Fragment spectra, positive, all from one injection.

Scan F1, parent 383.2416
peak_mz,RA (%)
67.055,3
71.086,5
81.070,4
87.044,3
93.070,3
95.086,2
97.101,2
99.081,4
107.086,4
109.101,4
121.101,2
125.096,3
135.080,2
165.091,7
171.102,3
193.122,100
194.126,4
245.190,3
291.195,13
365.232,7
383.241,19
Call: C21H35O6+; most likely C21H34O6 as [M+H]+. No structure assigned. Elutes at 4.9 min.
Peak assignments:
  383.241 C21H35O6+ precursor
  365.232 C21H33O5+
  291.195 C18H27O3+
  193.122 C12H17O2+
  165.091 C10H13O2+
  109.101 C8H13+
  99.081 C6H11O+
  71.086 C5H11+

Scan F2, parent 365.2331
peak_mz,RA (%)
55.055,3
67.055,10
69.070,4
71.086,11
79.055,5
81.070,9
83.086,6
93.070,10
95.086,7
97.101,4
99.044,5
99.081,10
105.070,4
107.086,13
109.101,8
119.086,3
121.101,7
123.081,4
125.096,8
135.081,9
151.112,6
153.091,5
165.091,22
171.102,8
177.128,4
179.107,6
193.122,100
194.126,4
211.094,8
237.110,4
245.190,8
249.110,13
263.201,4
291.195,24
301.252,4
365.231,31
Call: C21H33O5+; most likely C21H32O5 as [M+H]+. No structure assigned. A better scan would help confirm this. Elutes at 5.0 min.
Possible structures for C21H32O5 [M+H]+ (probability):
  17% CC(C)=CCC(O)C1(O)C(O)=C(C(=O)CC(C)C)C(=O)C1CC=C(C)C
  9% CCC(C)C(=O)C1=C(O)C(O)(C(O)CC=C(C)C)C(CC=C(C)C)C1=O
  3% CC(C)=CCC1=C(O)C(O)(CCC(C)C)C(=O)C(C(=O)CC(C)C)=C1O
  71% something else
Peak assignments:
  365.231 C21H33O5+ precursor
  291.195 C18H27O3+
  263.201 C17H27O2+
  245.190 C17H25O+
  193.122 C12H17O2+
  179.107 C11H15O2+
  171.102 C9H15O3+
  165.091 C10H13O2+
  153.091 C9H13O2+
  151.112 C10H15O+
  135.081 C9H11O+
  109.101 C8H13+
  107.086 C8H11+
  99.081 C6H11O+
  99.044 C5H7O2+
  95.086 C7H11+
  93.070 C7H9+
  83.086 C6H11+
  81.070 C6H9+
  79.055 C6H7+
  71.086 C5H11+
  67.055 C5H7+

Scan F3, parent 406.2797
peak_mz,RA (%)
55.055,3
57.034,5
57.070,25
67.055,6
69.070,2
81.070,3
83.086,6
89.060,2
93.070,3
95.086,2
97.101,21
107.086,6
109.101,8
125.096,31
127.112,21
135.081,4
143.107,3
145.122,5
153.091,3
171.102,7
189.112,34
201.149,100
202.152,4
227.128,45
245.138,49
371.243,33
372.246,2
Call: Ion formula probably C20H40NO7+. Elutes at 5.0 min.
Peak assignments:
  371.243 C20H35O6+
  245.138 C12H21O5+
  201.149 C11H21O3+
  189.112 C9H17O4+
  171.102 C9H15O3+
  145.122 C8H17O2+
  127.112 C8H15O+
  109.101 C8H13+
  107.086 C8H11+
  97.101 C7H13+
  83.086 C6H11+
  67.055 C5H7+
  57.070 C4H9+
  57.034 C3H5O+

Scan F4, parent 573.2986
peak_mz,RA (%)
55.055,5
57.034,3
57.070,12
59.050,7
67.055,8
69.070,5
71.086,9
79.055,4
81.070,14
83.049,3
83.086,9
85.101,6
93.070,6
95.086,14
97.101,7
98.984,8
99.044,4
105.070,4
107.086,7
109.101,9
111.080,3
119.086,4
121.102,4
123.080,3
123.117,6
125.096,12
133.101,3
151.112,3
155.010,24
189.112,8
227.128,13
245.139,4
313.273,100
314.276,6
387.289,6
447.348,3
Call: Probably LPI 16:0, C25H49O12P, as [M+H]+. Elutes at 5.0 min.
Peak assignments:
  313.273 C19H37O3+
  245.139 C12H21O5+
  227.128 C12H19O4+
  189.112 C9H17O4+
  155.010 C3H8O5P+
  123.117 C9H15+
  109.101 C8H13+
  107.086 C8H11+
  98.984 H4O4P+
  97.101 C7H13+
  95.086 C7H11+
  93.070 C7H9+
  85.101 C6H13+
  83.086 C6H11+
  81.070 C6H9+
  71.086 C5H11+
  69.070 C5H9+
  67.055 C5H7+
  59.050 C3H7O+
  57.070 C4H9+
  55.055 C4H7+

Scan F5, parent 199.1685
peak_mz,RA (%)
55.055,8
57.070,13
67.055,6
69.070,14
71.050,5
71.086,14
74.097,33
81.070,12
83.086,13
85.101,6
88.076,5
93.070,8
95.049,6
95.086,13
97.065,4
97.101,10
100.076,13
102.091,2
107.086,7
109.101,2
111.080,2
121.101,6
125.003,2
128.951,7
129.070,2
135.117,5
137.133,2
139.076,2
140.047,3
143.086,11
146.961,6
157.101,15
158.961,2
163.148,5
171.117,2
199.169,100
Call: Ion formula C12H23O2+; adduct and structure open. Elutes at 5.1 min.
Peak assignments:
  199.169 C12H23O2+ precursor
  163.148 C12H19+
  137.133 C10H17+
  135.117 C10H15+
  111.080 C7H11O+
  109.101 C8H13+
  107.086 C8H11+
  97.101 C7H13+
  97.065 C6H9O+
  95.086 C7H11+
  95.049 C6H7O+
  93.070 C7H9+
  85.101 C6H13+
  83.086 C6H11+
  81.070 C6H9+
  71.086 C5H11+
  71.050 C4H7O+
  69.070 C5H9+
  67.055 C5H7+
  57.070 C4H9+
  55.055 C4H7+

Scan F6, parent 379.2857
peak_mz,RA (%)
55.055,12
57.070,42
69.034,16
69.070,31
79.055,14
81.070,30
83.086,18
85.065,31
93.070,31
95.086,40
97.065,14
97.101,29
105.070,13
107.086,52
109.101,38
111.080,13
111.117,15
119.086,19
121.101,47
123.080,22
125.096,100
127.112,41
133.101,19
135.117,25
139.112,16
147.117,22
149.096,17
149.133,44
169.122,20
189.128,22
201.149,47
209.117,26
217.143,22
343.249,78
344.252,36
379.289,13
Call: Ion formula probably C23H39O4+. Elutes at 5.0 min.
Peak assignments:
  379.289 C23H39O4+ precursor
  217.143 C11H21O4+
  209.117 C12H17O3+
  201.149 C11H21O3+
  189.128 C13H17O+
  169.122 C10H17O2+
  149.133 C11H17+
  149.096 C10H13O+
  147.117 C11H15+
  139.112 C9H15O+
  135.117 C10H15+
  127.112 C8H15O+
  119.086 C9H11+
  111.117 C8H15+
  111.080 C7H11O+
  109.101 C8H13+
  107.086 C8H11+
  105.070 C8H9+
  97.101 C7H13+
  97.065 C6H9O+
  95.086 C7H11+
  93.070 C7H9+
  85.065 C5H9O+
  83.086 C6H11+
  81.070 C6H9+
  79.055 C6H7+
  69.070 C5H9+
  69.034 C4H5O+
  57.070 C4H9+
  55.055 C4H7+

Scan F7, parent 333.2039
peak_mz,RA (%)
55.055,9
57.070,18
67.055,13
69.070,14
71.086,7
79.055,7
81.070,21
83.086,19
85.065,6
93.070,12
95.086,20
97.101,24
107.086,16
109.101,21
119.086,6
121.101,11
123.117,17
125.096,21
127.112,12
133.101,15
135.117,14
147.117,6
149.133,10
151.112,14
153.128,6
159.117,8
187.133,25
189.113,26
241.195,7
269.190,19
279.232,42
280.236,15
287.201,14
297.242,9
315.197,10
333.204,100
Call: Ion formula probably C20H29O4+. A better scan would help confirm this. Elutes at 5.1 min.
Peak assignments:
  333.204 C20H29O4+ precursor
  315.197 C20H27O3+
  287.201 C19H27O2+
  269.190 C19H25O+
  241.195 C18H25+
  189.113 C9H17O4+
  187.133 C10H19O3+
  159.117 C12H15+
  153.128 C10H17O+
  151.112 C10H15O+
  149.133 C11H17+
  147.117 C11H15+
  135.117 C10H15+
  127.112 C8H15O+
  123.117 C9H15+
  119.086 C9H11+
  109.101 C8H13+
  107.086 C8H11+
  97.101 C7H13+
  95.086 C7H11+
  93.070 C7H9+
  85.065 C5H9O+
  83.086 C6H11+
  81.070 C6H9+
  79.055 C6H7+
  71.086 C5H11+
  69.070 C5H9+
  67.055 C5H7+
  57.070 C4H9+
  55.055 C4H7+

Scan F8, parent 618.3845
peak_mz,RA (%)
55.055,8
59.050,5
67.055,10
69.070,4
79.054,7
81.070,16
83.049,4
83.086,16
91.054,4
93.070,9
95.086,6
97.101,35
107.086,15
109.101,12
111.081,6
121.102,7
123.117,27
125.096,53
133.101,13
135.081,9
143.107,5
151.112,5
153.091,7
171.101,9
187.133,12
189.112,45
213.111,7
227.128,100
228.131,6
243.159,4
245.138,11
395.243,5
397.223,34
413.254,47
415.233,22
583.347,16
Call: Ion formula probably C31H56NO11+. Elutes at 5.1 min.
Peak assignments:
  583.347 C31H51O10+
  415.233 C21H35O8+
  413.254 C22H37O7+
  397.223 C21H33O7+
  395.243 C22H35O6+
  245.138 C12H21O5+
  243.159 C13H23O4+
  227.128 C12H19O4+
  213.111 C11H17O4+
  189.112 C9H17O4+
  187.133 C10H19O3+
  171.101 C9H15O3+
  153.091 C9H13O2+
  151.112 C10H15O+
  143.107 C8H15O2+
  135.081 C9H11O+
  123.117 C9H15+
  111.081 C7H11O+
  109.101 C8H13+
  107.086 C8H11+
  97.101 C7H13+
  95.086 C7H11+
  93.070 C7H9+
  91.054 C7H7+
  83.086 C6H11+
  83.049 C5H7O+
  81.070 C6H9+
  79.054 C6H7+
  69.070 C5H9+
  67.055 C5H7+
  59.050 C3H7O+
  55.055 C4H7+

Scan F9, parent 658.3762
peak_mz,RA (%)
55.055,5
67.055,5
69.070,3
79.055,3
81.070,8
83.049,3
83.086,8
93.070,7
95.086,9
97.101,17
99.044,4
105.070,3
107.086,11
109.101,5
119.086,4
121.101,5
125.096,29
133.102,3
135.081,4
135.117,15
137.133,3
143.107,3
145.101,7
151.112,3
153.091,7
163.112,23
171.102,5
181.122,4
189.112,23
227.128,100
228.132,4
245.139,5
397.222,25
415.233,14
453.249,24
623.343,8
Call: Fragments with one fitting formula: 145.101 C11H13+, 135.117 C10H15+, 109.101 C8H13+, 107.086 C8H11+, 97.101 C7H13+, 95.086 C7H11+, 93.070 C7H9+, 83.086 C6H11+, 81.070 C6H9+, 55.055 C4H7+. Tentative formulas, best first: C33H56NO12+, score 0.08. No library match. Elutes at 5.0 min.

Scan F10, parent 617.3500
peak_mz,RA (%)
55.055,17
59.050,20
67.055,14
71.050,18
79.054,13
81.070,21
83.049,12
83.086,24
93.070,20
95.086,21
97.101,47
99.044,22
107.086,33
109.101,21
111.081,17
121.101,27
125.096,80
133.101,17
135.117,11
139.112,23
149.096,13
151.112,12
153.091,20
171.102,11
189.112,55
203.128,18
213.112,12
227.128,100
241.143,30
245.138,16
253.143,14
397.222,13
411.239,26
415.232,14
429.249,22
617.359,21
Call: Ion formula probably C31H53O12+. Elutes at 5.0 min.
Peak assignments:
  617.359 C31H53O12+ precursor
  429.249 C22H37O8+
  415.232 C21H35O8+
  411.239 C22H35O7+
  397.222 C21H33O7+
  253.143 C14H21O4+
  245.138 C12H21O5+
  241.143 C13H21O4+
  227.128 C12H19O4+
  213.112 C11H17O4+
  203.128 C10H19O4+
  189.112 C9H17O4+
  171.102 C9H15O3+
  153.091 C9H13O2+
  151.112 C10H15O+
  149.096 C10H13O+
  139.112 C9H15O+
  135.117 C10H15+
  111.081 C7H11O+
  109.101 C8H13+
  107.086 C8H11+
  99.044 C5H7O2+
  97.101 C7H13+
  95.086 C7H11+
  93.070 C7H9+
  83.086 C6H11+
  83.049 C5H7O+
  81.070 C6H9+
  79.054 C6H7+
  71.050 C4H7O+
  67.055 C5H7+
  59.050 C3H7O+
  55.055 C4H7+

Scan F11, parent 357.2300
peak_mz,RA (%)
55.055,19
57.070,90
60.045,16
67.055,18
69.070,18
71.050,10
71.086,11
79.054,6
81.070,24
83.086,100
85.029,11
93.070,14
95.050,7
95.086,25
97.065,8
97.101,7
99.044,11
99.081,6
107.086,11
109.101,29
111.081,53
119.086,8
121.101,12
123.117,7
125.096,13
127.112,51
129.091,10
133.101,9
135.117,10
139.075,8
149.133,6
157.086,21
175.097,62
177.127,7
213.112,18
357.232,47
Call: Ion formula probably C19H33O6+. Elutes at 4.9 min.
Peak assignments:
  213.112 C11H17O4+
  177.127 C12H17O+
  175.097 C8H15O4+
  157.086 C8H13O3+
  149.133 C11H17+
  139.075 C8H11O2+
  135.117 C10H15+
  129.091 C7H13O2+
  127.112 C8H15O+
  123.117 C9H15+
  119.086 C9H11+
  111.081 C7H11O+
  109.101 C8H13+
  107.086 C8H11+
  99.081 C6H11O+
  99.044 C5H7O2+
  97.101 C7H13+
  97.065 C6H9O+
  95.086 C7H11+
  95.050 C6H7O+
  93.070 C7H9+
  85.029 C4H5O2+
  83.086 C6H11+
  81.070 C6H9+
  79.054 C6H7+
  71.086 C5H11+
  71.050 C4H7O+
  69.070 C5H9+
  67.055 C5H7+
  57.070 C4H9+
  55.055 C4H7+

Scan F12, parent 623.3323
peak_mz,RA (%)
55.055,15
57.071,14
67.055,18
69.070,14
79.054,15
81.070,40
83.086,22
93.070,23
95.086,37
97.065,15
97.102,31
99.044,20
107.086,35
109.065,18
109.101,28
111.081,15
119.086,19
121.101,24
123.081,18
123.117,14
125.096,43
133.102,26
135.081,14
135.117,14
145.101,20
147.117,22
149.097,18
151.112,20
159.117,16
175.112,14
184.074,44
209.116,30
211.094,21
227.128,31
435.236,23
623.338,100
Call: Fragments with one fitting formula: 159.117 C12H15+, 149.097 C10H13O+, 147.117 C11H15+, 145.101 C11H13+, 135.117 C10H15+, 135.081 C9H11O+, 123.117 C9H15+, 119.086 C9H11+, 109.101 C8H13+, 107.086 C8H11+, 97.102 C7H13+, 95.086 C7H11+, 93.070 C7H9+, 83.086 C6H11+, 81.070 C6H9+, 79.054 C6H7+, 69.070 C5H9+, 67.055 C5H7+, 57.071 C4H9+, 55.055 C4H7+. Formula: undetermined. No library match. Elutes at 5.1 min.

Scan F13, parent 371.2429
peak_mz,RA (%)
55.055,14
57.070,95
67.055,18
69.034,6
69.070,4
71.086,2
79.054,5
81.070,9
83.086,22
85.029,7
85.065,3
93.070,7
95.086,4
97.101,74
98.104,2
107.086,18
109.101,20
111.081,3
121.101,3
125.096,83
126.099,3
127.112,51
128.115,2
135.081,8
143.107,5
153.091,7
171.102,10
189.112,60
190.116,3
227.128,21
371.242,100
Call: Ion formula probably C20H35O6+. Elutes at 5.0 min.
Peak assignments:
  371.242 C20H35O6+ precursor
  227.128 C12H19O4+
  189.112 C9H17O4+
  171.102 C9H15O3+
  153.091 C9H13O2+
  143.107 C8H15O2+
  135.081 C9H11O+
  127.112 C8H15O+
  109.101 C8H13+
  107.086 C8H11+
  97.101 C7H13+
  93.070 C7H9+
  85.029 C4H5O2+
  83.086 C6H11+
  81.070 C6H9+
  79.054 C6H7+
  69.070 C5H9+
  69.034 C4H5O+
  67.055 C5H7+
  57.070 C4H9+
  55.055 C4H7+

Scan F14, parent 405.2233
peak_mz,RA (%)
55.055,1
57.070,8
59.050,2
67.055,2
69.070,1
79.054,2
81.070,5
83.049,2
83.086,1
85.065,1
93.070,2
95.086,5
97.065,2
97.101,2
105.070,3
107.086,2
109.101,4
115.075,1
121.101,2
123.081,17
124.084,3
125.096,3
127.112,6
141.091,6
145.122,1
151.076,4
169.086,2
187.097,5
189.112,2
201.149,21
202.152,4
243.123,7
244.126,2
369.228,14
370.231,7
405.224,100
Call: C21H34NaO6+; most likely C21H34O6 as [M+Na]+. No structure assigned. Another ion of the same compound would help confirm this. Elutes at 5.0 min.
Peak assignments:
  405.224 C21H34NaO6+ precursor
  369.228 C20H33O6+
  243.123 C12H19O5+
  201.149 C11H21O3+
  189.112 C9H17O4+
  187.097 C9H15O4+
  169.086 C9H13O3+
  151.076 C9H11O2+
  145.122 C8H17O2+
  141.091 C8H13O2+
  127.112 C8H15O+
  115.075 C6H11O2+
  109.101 C8H13+
  107.086 C8H11+
  105.070 C8H9+
  97.101 C7H13+
  97.065 C6H9O+
  95.086 C7H11+
  93.070 C7H9+
  85.065 C5H9O+
  83.086 C6H11+
  83.049 C5H7O+
  81.070 C6H9+
  79.054 C6H7+
  69.070 C5H9+
  67.055 C5H7+
  59.050 C3H7O+
  57.070 C4H9+
  55.055 C4H7+

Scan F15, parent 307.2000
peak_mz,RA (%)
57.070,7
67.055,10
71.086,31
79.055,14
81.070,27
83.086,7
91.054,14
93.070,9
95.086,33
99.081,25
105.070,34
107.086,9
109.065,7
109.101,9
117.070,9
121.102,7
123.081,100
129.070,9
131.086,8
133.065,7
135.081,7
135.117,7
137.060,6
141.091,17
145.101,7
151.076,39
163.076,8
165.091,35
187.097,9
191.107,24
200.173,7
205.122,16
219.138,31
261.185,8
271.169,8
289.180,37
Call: Fragments with one fitting formula: 145.101 C11H13+, 135.117 C10H15+, 131.086 C10H11+, 129.070 C10H9+, 117.070 C9H9+, 109.101 C8H13+, 107.086 C8H11+, 105.070 C8H9+, 95.086 C7H11+, 93.070 C7H9+, 91.054 C7H7+, 83.086 C6H11+, 81.070 C6H9+, 79.055 C6H7+, 71.086 C5H11+, 67.055 C5H7+, 57.070 C4H9+. Formula: undetermined. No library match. Elutes at 5.1 min.

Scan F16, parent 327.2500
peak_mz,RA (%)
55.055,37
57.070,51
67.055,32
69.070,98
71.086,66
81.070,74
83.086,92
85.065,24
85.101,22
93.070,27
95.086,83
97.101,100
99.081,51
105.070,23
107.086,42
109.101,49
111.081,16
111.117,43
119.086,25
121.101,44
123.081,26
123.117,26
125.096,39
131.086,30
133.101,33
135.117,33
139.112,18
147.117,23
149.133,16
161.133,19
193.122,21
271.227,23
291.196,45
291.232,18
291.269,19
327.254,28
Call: Fragments with one fitting formula: 123.117 C9H15+, 119.086 C9H11+, 111.117 C8H15+, 109.101 C8H13+, 107.086 C8H11+, 105.070 C8H9+, 97.101 C7H13+, 95.086 C7H11+, 93.070 C7H9+, 85.101 C6H13+, 83.086 C6H11+, 81.070 C6H9+, 71.086 C5H11+, 69.070 C5H9+, 67.055 C5H7+, 57.070 C4H9+, 55.055 C4H7+. Formula: undetermined. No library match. Elutes at 5.0 min.

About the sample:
Source: Homo sapiens
Mass spectrometer: Q Exactive
Method: C18 positive ESI, Q Exactive
Material: vagina
Clinical group: healthy
Extract: ethanol-water (9:1)
Data set: Amerindians UrbanizationGradient
